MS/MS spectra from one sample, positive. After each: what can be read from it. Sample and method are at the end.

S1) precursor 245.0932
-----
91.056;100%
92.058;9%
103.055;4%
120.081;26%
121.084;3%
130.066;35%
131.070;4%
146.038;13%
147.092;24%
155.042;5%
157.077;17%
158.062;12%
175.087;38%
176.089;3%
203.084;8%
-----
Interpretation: C13H13N2O3+; most likely C13H12N2O3 as [M+H]+. No structure assigned. Retention 115 s.
Peak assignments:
  m/z 91.056 C7H7+ (loss of C6H6N2O3)
  m/z 120.081 C8H10N+ (loss of C5H3NO3)
  m/z 130.066 C9H8N+ (loss of C4H5NO3)
  m/z 147.092 C9H11N2+ (loss of C4H2O3)
  m/z 157.077 C10H9N2+ (loss of C3H4O3)
  m/z 158.062 C10H8NO+ (loss of C3H5NO2)
  m/z 175.087 C10H11N2O+ (loss of C3H2O2)
  m/z 203.084 C11H11N2O2+ (loss of C2H2O)
Chance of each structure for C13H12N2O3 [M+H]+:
  1-acetyl-3-benzylidenepiperazine-2,5-dione, CC(=O)N1CC(=O)NC(=Cc2ccccc2)C1=O: 0.48
  something else: 0.52

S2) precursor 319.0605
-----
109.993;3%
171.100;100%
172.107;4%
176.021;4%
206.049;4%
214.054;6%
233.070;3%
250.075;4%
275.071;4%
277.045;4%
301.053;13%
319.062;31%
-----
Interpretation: Formula candidates: C9H16N2NaO7S+ (82% of fragment height). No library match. Retention 119 s.

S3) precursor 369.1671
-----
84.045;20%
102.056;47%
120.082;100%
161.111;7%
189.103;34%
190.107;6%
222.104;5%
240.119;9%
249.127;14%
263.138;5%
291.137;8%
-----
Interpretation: Losses from the precursor: C6H12O6 to 189.103. Low-mass fragments fit 102.056 C4H8NO2+, 84.045 C4H6NO+. Formula candidates: C17H25N2O7+ (94% of fragment height). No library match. Retention 121 s.

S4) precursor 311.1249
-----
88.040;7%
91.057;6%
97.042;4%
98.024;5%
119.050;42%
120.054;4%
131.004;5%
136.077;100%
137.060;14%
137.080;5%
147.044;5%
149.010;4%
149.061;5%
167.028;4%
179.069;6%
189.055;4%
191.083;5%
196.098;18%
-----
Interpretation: [M+H]+ of C14H18N2O6; a weak lead is COC(=O)C(Cc1ccc(O)cc1)NC(=O)C(N)CC(=O)O or something close to it. Likely class: Carboxylic acids and derivatives. Retention 126 s.
Peak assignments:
  m/z 88.040 C3H6NO2+
  m/z 98.024 C4H4NO2+
  m/z 119.050 C8H7O+ (loss of C6H12N2O5)
  m/z 136.077 C8H10NO+ (loss of C6H9NO5)
  m/z 137.060 C8H9O2+ (loss of C6H10N2O4)
  m/z 147.044 C9H7O2+ (loss of C5H12N2O4)
  m/z 149.061 C9H9O2+ (loss of C5H10N2O4)
  m/z 179.069 C10H11O3+ (loss of C4H8N2O3)
  m/z 191.083 C10H11N2O2+ (loss of C4H8O4)
  m/z 196.098 C10H14NO3+ (loss of C4H5NO3)
Chance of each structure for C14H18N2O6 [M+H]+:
  COC(=O)C(Cc1ccc(O)cc1)NC(=O)C(N)CC(=O)O: 0.57
  something else: 0.43

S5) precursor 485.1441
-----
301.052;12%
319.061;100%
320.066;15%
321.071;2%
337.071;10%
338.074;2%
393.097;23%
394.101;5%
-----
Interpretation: Formula candidates: C20H25N2O12+ (100% of fragment height). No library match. Retention 128 s.

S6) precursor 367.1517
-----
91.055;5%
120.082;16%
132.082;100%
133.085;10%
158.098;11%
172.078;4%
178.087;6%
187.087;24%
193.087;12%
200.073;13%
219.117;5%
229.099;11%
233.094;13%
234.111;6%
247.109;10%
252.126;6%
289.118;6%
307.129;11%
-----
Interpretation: Losses from the precursor: C2H4O2 to 307.129, C6H12O6 to 187.087. Formula candidates: C17H23N2O7+ (97% of fragment height). The first would be C17H22N2O7 as [M+H]+. Assuming C17H23N2O7+: main product ions: 307.129 C15H19N2O5+, 289.118 C15H17N2O4+, 247.109 C13H15N2O3+, 233.094 C12H13N2O3+, 229.099 C13H13N2O2+, 200.073 C12H10NO2+, 193.087 C11H13O3+, 187.087 C11H11N2O+, 178.087 C10H12NO2+, 172.078 C11H10NO+, 158.098 C11H12N+, 132.082 C9H10N+, 120.082 C8H10N+, 91.055 C7H7+. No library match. Retention 148 s.

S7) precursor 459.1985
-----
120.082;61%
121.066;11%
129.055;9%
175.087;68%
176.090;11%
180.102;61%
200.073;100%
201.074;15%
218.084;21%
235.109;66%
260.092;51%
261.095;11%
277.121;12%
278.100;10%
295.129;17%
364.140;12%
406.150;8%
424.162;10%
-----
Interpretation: [M+H]+ of C20H30N2O10; a weak lead is COC(=O)C(Cc1ccccc1)NC(=O)C(N)CC(=O)OCC(O)C(O)C(O)C(O)CO or something close to it. Retention 148 s.
Peak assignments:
  m/z 120.082 C8H10N+
  m/z 121.066 C8H9O+
  m/z 129.055 C6H9O3+
  m/z 175.087 C10H11N2O+
  m/z 180.102 C10H14NO2+
  m/z 200.073 C12H10NO2+
  m/z 218.084 C12H12NO3+
  m/z 235.109 C12H15N2O3+
  m/z 295.129 C14H19N2O5+ (loss of C6H12O5)
  m/z 364.140 C18H22NO7+ (loss of C2H9NO3)
  m/z 406.150 C20H24NO8+ (loss of 2 H2O + NH3)
  m/z 424.162 C20H26NO9+ (loss of H2O + NH3)
Chance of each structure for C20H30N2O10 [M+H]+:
  COC(=O)C(Cc1ccccc1)NC(=O)C(N)CC(=O)OCC(O)C(O)C(O)C(O)CO: 0.67
  something else: 0.33

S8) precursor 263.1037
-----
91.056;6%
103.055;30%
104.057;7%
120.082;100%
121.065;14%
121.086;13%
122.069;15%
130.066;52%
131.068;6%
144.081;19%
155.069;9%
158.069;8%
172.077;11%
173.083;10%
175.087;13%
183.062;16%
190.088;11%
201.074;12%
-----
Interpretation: Tentative composition C13H15N2O4+. Likely class: Carboxylic acids and derivatives. Retention 153 s.
Peak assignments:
  m/z 91.056 C7H7+ (loss of C6H8N2O4)
  m/z 103.055 C8H7+ (loss of C5H8N2O4)
  m/z 120.082 C8H10N+ (loss of C5H5NO4)
  m/z 121.065 C8H9O+ (loss of C5H6N2O3)
  m/z 130.066 C9H8N+ (loss of C4H7NO4)
  m/z 144.081 C10H10N+ (loss of C3H5NO4)
  m/z 172.077 C11H10NO+ (loss of C2H5NO3)
  m/z 175.087 C10H11N2O+ (loss of C3H4O3)
  m/z 190.088 C11H12NO2+ (loss of C2H3NO2)
Chance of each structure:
  O=C(O)CC1NC(=O)C(Cc2ccccc2)NC1=O as [M+H]+: 0.26
  Asp-Phe, NC(CC(=O)O)C(=O)NC(Cc1ccccc1)C(=O)O as [M+H-H2O]+: 0.07
  something else: 0.67

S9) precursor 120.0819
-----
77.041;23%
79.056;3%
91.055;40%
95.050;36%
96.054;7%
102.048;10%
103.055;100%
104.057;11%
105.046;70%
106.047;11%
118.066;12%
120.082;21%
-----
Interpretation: The ion is C8H10N+. Retention 153 s.

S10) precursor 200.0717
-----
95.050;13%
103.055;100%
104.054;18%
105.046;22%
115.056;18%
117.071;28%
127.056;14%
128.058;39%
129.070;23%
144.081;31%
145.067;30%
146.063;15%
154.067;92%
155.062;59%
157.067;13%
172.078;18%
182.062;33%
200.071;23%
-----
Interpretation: [M+H]+ of C12H9NO2; best candidate, uncertain: 1-(2-phenylethenyl)pyrrole-2,5-dione, O=C1C=CC(=O)N1C=Cc1ccccc1. Retention 156 s.
Peak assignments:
  m/z 95.050 C6H7O+ (loss of C6H3NO)
  m/z 103.055 C8H7+ (loss of C4H3NO2)
  m/z 115.056 C9H7+ (loss of C3H3NO2)
  m/z 117.071 C9H9+ (loss of C3HNO2)
  m/z 127.056 C10H7+ (loss of C2H3NO2)
  m/z 129.070 C10H9+ (loss of C2HNO2)
  m/z 144.081 C10H10N+ (loss of C2O2)
  m/z 145.067 C10H9O+ (loss of C2HNO)
  m/z 154.067 C11H8N+ (loss of CH2O2)
  m/z 172.078 C11H10NO+ (loss of CO)
  m/z 182.062 C12H8NO+ (loss of H2O)
  m/z 200.071 C12H10NO2+ (precursor)
Chance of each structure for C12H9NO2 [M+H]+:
  1-(2-phenylethenyl)pyrrole-2,5-dione, O=C1C=CC(=O)N1C=Cc1ccccc1: 0.56
  1-(7-bicyclo[4.2.0]octa-1,3,5-trienyl)pyrrole-2,5-dione, O=C1C=CC(=O)N1C1Cc2ccccc21: 0.10
  something else: 0.34

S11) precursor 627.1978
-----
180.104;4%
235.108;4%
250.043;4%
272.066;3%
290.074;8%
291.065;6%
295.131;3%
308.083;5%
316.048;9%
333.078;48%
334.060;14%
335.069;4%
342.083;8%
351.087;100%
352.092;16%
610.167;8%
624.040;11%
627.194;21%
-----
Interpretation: Formula candidates: C34H31N2O10+ (95% of fragment height). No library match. Retention 158 s.

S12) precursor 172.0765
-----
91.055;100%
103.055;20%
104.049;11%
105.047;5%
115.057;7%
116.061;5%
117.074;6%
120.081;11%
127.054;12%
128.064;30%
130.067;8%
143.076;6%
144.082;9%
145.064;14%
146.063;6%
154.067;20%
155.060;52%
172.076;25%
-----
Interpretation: Tentative composition C11H10NO+. Retention 159 s.
Peak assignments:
  m/z 91.055 C7H7+ (loss of C4H3NO)
  m/z 103.055 C8H7+ (loss of C3H3NO)
  m/z 104.049 C7H6N+ (loss of C4H4O)
  m/z 127.054 C10H7+ (loss of CH3NO)
  m/z 144.082 C10H10N+ (loss of CO)
  m/z 145.064 C10H9O+ (loss of HCN)
  m/z 154.067 C11H8N+ (loss of H2O)
  m/z 172.076 C11H10NO+ (precursor)

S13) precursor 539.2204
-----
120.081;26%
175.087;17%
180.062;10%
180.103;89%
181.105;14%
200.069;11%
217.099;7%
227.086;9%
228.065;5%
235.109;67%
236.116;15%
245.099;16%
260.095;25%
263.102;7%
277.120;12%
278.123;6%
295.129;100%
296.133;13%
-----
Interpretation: Formula candidates: C20H35N4O13+ (100% of fragment height). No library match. Retention 180 s.

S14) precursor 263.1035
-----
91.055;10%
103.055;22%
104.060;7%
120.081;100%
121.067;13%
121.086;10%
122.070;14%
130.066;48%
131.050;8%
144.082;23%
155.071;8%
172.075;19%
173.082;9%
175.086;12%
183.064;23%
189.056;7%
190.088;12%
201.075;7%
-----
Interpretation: Tentative composition C13H15N2O4+. Likely class: Carboxylic acids and derivatives. Retention 184 s.
Peak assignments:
  m/z 91.055 C7H7+ (loss of C6H8N2O4)
  m/z 103.055 C8H7+ (loss of C5H8N2O4)
  m/z 120.081 C8H10N+ (loss of C5H5NO4)
  m/z 130.066 C9H8N+ (loss of C4H7NO4)
  m/z 131.050 C9H7O+ (loss of C4H8N2O3)
  m/z 144.082 C10H10N+ (loss of C3H5NO4)
  m/z 155.071 C8H11O3+ (loss of C5H4N2O)
  m/z 172.075 C11H10NO+ (loss of C2H5NO3)
  m/z 183.064 C9H11O4+ (loss of C4H4N2)
  m/z 189.056 C11H9O3+ (loss of C2H6N2O)
  m/z 190.088 C11H12NO2+ (loss of C2H3NO2)
Chance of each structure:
  O=C(O)CC1NC(=O)C(Cc2ccccc2)NC1=O as [M+H]+: 0.26
  Asp-Phe, NC(CC(=O)O)C(=O)NC(Cc1ccccc1)C(=O)O as [M+H-H2O]+: 0.07
  something else: 0.67

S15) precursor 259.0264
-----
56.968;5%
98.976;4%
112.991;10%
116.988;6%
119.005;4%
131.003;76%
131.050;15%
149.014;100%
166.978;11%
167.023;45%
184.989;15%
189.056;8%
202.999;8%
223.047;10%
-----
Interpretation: Likely metal adduct ion. Retention 205 s.

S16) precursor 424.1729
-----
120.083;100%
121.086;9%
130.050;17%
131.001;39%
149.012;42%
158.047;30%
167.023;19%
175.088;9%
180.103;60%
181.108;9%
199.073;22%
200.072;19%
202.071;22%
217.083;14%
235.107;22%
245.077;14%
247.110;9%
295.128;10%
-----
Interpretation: Losses from the precursor: C5H7NO3 to 295.128. No confident formula. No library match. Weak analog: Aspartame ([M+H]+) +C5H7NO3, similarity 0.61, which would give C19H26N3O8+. Retention 211 s.

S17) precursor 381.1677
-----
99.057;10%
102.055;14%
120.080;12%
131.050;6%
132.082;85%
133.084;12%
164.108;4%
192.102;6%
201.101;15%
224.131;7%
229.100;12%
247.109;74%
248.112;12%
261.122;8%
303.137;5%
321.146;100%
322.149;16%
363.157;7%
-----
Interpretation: Losses from the precursor: C2H4O2 to 321.146, C6H12O6 to 201.101. Formula candidates: C18H25N2O7+ (90% of fragment height). The first would be C18H24N2O7 as [M+H]+. Assuming C18H25N2O7+: main product ions: 363.157 C18H23N2O6+, 321.146 C16H21N2O5+, 303.137 C16H19N2O4+, 247.109 C13H15N2O3+, 229.100 C13H13N2O2+, 224.131 C12H18NO3+, 192.102 C11H14NO2+, 164.108 C10H14NO+, 132.082 C9H10N+, 131.050 C9H7O+, 120.080 C8H10N+, 102.055 C4H8NO2+, 99.057 C4H7N2O+. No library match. Retention 212 s.

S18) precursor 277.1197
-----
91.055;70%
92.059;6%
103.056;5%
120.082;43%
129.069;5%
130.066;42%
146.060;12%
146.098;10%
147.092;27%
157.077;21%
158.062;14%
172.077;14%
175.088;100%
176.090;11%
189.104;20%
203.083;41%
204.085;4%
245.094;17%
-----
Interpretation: [M+H]+ of C14H16N2O4; a weak lead is methyl 2-[(2S,5S)-5-benzyl-3,6-dioxopiperazin-2-yl]acetate, COC(=O)CC1NC(=O)C(Cc2ccccc2)NC1=O or something close to it. Likely class: Carboxylic acids and derivatives. Retention 213 s.
Peak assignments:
  m/z 91.055 C7H7+ (loss of C7H10N2O4)
  m/z 103.056 C8H7+ (loss of C6H10N2O4)
  m/z 120.082 C8H10N+ (loss of C6H7NO4)
  m/z 129.069 C10H9+ (loss of C4H8N2O4)
  m/z 130.066 C9H8N+ (loss of C5H9NO4)
  m/z 146.060 C9H8NO+ (loss of C5H9NO3)
  m/z 146.098 C10H12N+ (loss of C4H5NO4)
  m/z 147.092 C9H11N2+ (loss of C5H6O4)
  m/z 157.077 C10H9N2+ (loss of C4H8O4)
  m/z 158.062 C10H8NO+ (loss of C4H9NO3)
  m/z 172.077 C11H10NO+ (loss of C3H7NO3)
  m/z 175.088 C10H11N2O+ (loss of C4H6O3)
  m/z 189.104 C11H13N2O+ (loss of C3H4O3)
  m/z 203.083 C11H11N2O2+ (loss of C3H6O2)
  m/z 245.094 C13H13N2O3+ (loss of CH4O)
Chance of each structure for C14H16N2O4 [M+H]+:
  methyl 2-[(2S,5S)-5-benzyl-3,6-dioxopiperazin-2-yl]acetate, COC(=O)CC1NC(=O)C(Cc2ccccc2)NC1=O: 0.57
  something else: 0.43

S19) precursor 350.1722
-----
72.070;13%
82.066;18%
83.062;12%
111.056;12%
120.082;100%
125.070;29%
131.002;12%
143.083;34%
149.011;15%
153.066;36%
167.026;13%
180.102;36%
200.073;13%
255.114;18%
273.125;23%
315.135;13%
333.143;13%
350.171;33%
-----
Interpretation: Tentative composition C17H24N3O5+. Retention 220 s.
Peak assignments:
  m/z 82.066 C5H8N+
  m/z 83.062 C4H7N2+
  m/z 111.056 C5H7N2O+
  m/z 120.082 C8H10N+
  m/z 125.070 C6H9N2O+
  m/z 143.083 C6H11N2O2+
  m/z 153.066 C7H9N2O2+ (loss of C10H15NO3)
  m/z 180.102 C10H14NO2+ (loss of C7H10N2O3)
  m/z 200.073 C12H10NO2+ (loss of C5H14N2O3)
  m/z 255.114 C15H15N2O2+ (loss of C2H9NO3)
  m/z 273.125 C15H17N2O3+ (loss of C2H7NO2)
  m/z 315.135 C17H19N2O4+ (loss of H2O + NH3)
  m/z 333.143 C17H21N2O5+ (loss of NH3)
  m/z 350.171 C17H24N3O5+ (precursor)

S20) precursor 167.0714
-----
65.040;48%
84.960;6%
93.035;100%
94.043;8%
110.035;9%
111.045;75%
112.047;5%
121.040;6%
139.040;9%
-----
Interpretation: [M+H]+ of C9H10O3, probably 3-Ethoxy-4-hydroxybenzaldehyde, CCOc1cc(C=O)ccc1O. Likely class: Organooxygen compounds. Retention 231 s.
Peak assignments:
  m/z 65.040 C5H5+ (loss of C4H6O3)
  m/z 93.035 C6H5O+ (loss of C3H6O2)
  m/z 111.045 C6H7O2+ (loss of C3H4O)
  m/z 139.040 C7H7O3+ (loss of C2H4)
Chance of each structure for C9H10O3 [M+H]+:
  3-Ethoxy-4-hydroxybenzaldehyde, CCOc1cc(C=O)ccc1O: 0.81
  something else: 0.19

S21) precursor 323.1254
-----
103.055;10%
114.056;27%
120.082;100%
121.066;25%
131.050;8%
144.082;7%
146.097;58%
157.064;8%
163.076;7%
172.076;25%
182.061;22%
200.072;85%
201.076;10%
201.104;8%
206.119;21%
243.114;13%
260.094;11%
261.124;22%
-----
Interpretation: C15H19N2O6+; most likely C15H18N2O6 as [M+H]+. No structure assigned. Likely class: Carboxylic acids and derivatives. Retention 232 s.
Peak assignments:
  m/z 103.055 C8H7+
  m/z 114.056 C5H8NO2+
  m/z 120.082 C8H10N+
  m/z 121.066 C8H9O+
  m/z 131.050 C9H7O+ (loss of C6H12N2O5)
  m/z 144.082 C10H10N+ (loss of C5H9NO6)
  m/z 146.097 C10H12N+ (loss of C5H7NO6)
  m/z 157.064 C11H9O+ (loss of C4H10N2O5)
  m/z 163.076 C10H11O2+ (loss of C5H8N2O4)
  m/z 172.076 C11H10NO+ (loss of C4H9NO5)
  m/z 182.061 C12H8NO+ (loss of C3H11NO5)
  m/z 200.072 C12H10NO2+ (loss of C3H9NO4)
  m/z 201.104 C12H13N2O+ (loss of C3H6O5)
  m/z 206.119 C12H16NO2+ (loss of C3H3NO4)
  m/z 243.114 C14H15N2O2+ (loss of CH4O4)
  m/z 260.094 C14H14NO4+ (loss of CH5NO2)
  m/z 261.124 C14H17N2O3+ (loss of CH2O3)
Chance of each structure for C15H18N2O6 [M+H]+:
  COC(=O)C(Cc1ccccc1)NC(=O)C(CC(=O)O)NC=O: 0.45
  something else: 0.55

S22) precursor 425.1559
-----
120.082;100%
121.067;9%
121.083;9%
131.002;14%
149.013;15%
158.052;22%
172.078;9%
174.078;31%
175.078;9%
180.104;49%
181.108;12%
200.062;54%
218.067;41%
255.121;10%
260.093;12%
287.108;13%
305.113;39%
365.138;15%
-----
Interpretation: Losses from the precursor: C2H4O2 to 365.138. No confident formula. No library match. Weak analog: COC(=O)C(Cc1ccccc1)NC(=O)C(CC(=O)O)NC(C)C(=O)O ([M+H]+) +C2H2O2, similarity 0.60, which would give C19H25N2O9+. Retention 241 s.

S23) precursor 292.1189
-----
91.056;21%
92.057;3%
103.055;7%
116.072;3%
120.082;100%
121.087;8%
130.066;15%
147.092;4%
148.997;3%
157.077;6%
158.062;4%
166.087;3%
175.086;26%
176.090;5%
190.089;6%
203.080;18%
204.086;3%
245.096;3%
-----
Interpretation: Losses from the precursor: C6H10O5 to 130.066. Low-mass fragments fit 120.082 C8H10N+. No confident formula. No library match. Retention 242 s.

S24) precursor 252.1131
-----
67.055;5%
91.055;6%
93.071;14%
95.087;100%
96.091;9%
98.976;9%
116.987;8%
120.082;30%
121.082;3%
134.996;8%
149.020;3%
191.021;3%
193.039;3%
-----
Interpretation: Low-mass fragments fit 120.082 C8H10N+, 95.087 C7H11+, 93.071 C7H9+. No confident formula. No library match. Retention 243 s.

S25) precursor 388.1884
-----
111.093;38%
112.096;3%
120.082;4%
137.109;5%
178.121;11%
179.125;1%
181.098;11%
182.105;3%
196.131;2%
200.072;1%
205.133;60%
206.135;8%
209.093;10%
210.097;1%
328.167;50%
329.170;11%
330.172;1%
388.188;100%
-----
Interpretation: Losses from the precursor: C2H4O2 to 328.167. Low-mass fragments fit 137.109 C8H13N2+, 111.093 C6H11N2+. No confident formula. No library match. Retention 247 s.

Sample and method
Source given for the study: food metagenome
MS platform: maXis
Preparation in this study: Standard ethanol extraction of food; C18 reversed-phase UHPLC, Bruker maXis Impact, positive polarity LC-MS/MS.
Sample: material: food; extract: ethanol; method: C18 RP-UHPLC, positive polarity, maXis Impact
Study: GFOP - Food - Plate9 complex
Tags: Global FoodOmics, GFOP, food, complex, metabolome, microbiome
